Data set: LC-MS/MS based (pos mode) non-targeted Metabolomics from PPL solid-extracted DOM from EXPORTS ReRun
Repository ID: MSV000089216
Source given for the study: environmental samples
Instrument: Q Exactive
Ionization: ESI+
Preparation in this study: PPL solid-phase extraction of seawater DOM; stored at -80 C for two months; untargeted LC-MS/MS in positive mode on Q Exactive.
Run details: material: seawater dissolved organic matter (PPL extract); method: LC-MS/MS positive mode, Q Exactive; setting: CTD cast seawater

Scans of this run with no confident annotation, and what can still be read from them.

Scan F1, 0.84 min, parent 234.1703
**S, >30%** 234.1704 [precursor]; 210.9523; 174.1489 [C9H20NO2+]; 156.1382 [C9H18NO+]; 101.0601 [C5H9O2+]; 98.0969 [C6H12N+]
**M, 10-30%** 221.2367; 216.1035; 115.0758 [C6H11O2+]; 99.0447 [C5H7O2+]; 83.0499 [C5H7O+]; 80.9485; 60.0816 [C3H10N+]; 57.0707 [C4H9+]
ID: Tentative composition C11H24NO4+.

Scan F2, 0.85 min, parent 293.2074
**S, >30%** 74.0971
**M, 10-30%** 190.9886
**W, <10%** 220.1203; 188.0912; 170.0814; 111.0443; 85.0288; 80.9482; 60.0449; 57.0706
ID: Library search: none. Ranked ion formulas (unconfirmed): C13H29N2O5+ (33% of fragment height). Low-mass fragments fit 85.0288 C4H5O2+, 74.0971 C4H12N+, 60.0449 C2H6NO+.

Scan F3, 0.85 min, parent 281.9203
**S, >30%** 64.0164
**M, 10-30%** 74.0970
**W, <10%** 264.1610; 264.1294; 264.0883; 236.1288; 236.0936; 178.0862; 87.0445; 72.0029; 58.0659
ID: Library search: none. No confident formula. Low-mass fragments fit 74.0970 C4H12N+.
